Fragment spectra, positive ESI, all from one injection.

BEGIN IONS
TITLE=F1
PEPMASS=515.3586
95.048 7
98.959 8
99.045 7 C5H7O2+
101.029 7
114.128 100 C7H16N+
123.119 8
143.120 19
144.084 8
162.063 7
163.038 10 C9H7O3+
178.061 29 C8H8N3O2+
187.146 8
202.107 7
210.151 7
221.080 7 C12H13O4+
223.152 7
224.078 7
229.155 16 C11H21N2O3+
231.013 26
232.066 7
233.163 9
234.021 7
234.059 8
239.117 8 C15H15N2O+
243.086 8
261.100 11 C14H15NO4+•
261.199 10
273.180 8
287.043 17
289.038 7
289.188 16 C12H25N4O4+
291.097 7
335.231 7
389.263 7
402.276 8 C23H36N3O3+
403.269 9 C22H35N4O3+
END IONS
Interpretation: Tentative composition C29H47N4O4+. Estimated probability 0.60. Retention 3.7 min.

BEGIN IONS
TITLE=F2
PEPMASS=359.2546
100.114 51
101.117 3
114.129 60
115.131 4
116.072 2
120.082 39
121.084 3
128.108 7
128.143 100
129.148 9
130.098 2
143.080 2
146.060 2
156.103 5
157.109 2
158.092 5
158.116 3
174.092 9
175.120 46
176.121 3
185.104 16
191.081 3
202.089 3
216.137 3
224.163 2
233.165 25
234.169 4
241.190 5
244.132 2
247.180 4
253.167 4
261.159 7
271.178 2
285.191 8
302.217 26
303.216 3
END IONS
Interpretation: Fragments with one fitting formula: 156.103 C8H14NO2+, 128.143 C8H18N+, 120.082 C8H10N+, 114.129 C7H16N+. Retention 3.7 min.

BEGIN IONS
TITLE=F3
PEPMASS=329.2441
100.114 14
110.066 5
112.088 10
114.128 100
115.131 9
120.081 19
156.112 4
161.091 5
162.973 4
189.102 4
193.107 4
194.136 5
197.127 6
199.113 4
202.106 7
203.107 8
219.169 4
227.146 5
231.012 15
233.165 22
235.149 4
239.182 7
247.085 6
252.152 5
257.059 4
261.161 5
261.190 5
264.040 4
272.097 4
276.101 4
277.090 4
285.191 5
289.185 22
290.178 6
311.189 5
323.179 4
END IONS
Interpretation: Fragments with one fitting formula: 120.081 C8H10N+, 114.128 C7H16N+. Retention 3.7 min.

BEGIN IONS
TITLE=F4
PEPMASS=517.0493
109.030 10
114.129 5 C7H16N+
126.045 5
141.029 10 C5H5N2O3+
150.053 7
152.024 6
153.030 7 C6H5N2O3+
163.040 11 C9H7O3+
165.028 4
169.026 6
177.066 12 C9H9N2O2+
178.062 82 C7H13ClNO2+
179.068 8
187.052 9 C9H12ClO2+
188.057 9 C8H14NS2+
192.065 6 C10H10NO3+
194.081 4 C10H12NO3+
197.029 4
205.060 17 C10H9N2O3+
206.068 6 C8H16NOS2+
216.053 11
221.071 4
224.037 5
231.014 100
232.017 9
233.010 6 C12H9OS2+
234.024 4
234.063 35
235.070 4
263.103 14 C13H15N2O4+
287.042 93
288.046 15
289.040 21
424.102 21 C19H21ClN2O7+•
425.107 5
426.101 8
END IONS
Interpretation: C20H22ClN2O8S2+; most likely C20H21ClN2O8S2 as [M+H]+. No structure assigned. Class: Phenols. Estimated probability 0.82. Retention 3.7 min.
Ranked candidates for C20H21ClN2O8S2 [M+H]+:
- COc1ccc(C2SSC34CC5(O)C(Cl)C=CC(O)C5ON3C(=O)C2NC4=O)c(O)c1OC (0.41)
- COc1cc(C2SSC34CC5(O)C(Cl)C=CC(O)C5ON3C(=O)C2NC4=O)cc(O)c1OC (0.07)
- COc1cc(OC)c(O)c(C2SSC34CC5(O)C(Cl)C=CC(O)C5ON3C(=O)C2NC4=O)c1 (0.06)
- none of these (0.46)

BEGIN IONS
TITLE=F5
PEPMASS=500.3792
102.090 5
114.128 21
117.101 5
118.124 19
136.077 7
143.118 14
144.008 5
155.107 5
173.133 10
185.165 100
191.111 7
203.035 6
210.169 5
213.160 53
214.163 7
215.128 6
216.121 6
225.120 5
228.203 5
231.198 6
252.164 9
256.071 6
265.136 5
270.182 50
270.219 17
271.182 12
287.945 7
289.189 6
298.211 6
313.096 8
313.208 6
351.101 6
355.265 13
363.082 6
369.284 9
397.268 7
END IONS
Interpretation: Fragments with one fitting formula: 173.133 C13H17+, 136.077 C8H10NO+, 114.128 C7H16N+. Retention 3.8 min.

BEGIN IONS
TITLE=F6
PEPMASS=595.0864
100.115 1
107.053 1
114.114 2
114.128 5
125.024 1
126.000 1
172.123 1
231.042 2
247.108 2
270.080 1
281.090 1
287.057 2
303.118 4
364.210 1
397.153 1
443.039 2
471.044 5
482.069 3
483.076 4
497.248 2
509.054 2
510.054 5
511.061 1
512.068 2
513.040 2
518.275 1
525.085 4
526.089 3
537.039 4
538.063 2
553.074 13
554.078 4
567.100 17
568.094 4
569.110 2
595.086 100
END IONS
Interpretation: Fragments with one fitting formula: 125.024 C6H5O3+, 114.128 C7H16N+. Retention 3.8 min.

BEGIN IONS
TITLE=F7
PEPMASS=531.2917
114.129 68
147.088 3
152.074 3
157.107 3
163.059 2
177.063 4
178.062 11 C10H10O3+•
179.057 3
187.048 3
187.075 4
189.061 3
202.088 3
203.067 3
205.057 4
219.068 3
225.172 3
229.121 3
233.010 3
246.041 3
259.130 9 C14H20NaO3+
261.111 3
261.195 10
271.159 3
277.142 100 C14H22NaO4+
277.178 33 C15H26NaO3+
278.141 6
278.189 4
289.192 23
295.185 3
332.069 3
335.234 3
371.252 4
402.272 20
403.273 3
433.104 3
515.369 3
END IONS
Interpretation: Composition C28H44NaO8+; not identified further. A better scan would help confirm this. Estimated probability 0.95. Retention 3.9 min.

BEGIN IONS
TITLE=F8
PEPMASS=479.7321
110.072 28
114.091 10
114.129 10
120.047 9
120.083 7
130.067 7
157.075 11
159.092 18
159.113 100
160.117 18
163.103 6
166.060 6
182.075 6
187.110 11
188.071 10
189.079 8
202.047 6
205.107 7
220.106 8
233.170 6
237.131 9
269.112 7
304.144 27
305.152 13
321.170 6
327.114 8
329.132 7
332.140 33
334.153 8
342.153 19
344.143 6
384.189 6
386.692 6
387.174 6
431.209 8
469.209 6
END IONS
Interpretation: Fragments with one fitting formula: 159.113 C7H15N2O2+, 159.092 C10H11N2+, 114.129 C7H16N+. Retention 3.9 min.

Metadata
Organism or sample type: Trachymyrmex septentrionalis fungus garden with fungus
Instrument: maXis
Study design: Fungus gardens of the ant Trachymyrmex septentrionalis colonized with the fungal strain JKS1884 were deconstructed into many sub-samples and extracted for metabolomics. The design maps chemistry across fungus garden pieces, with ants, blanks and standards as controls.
Run details: strain: JKS1884; method: C18 reverse phase, ESI positive, maXis Q-TOF; material: fungus garden; extract: dichloromethane-methanol 2:1
Dataset: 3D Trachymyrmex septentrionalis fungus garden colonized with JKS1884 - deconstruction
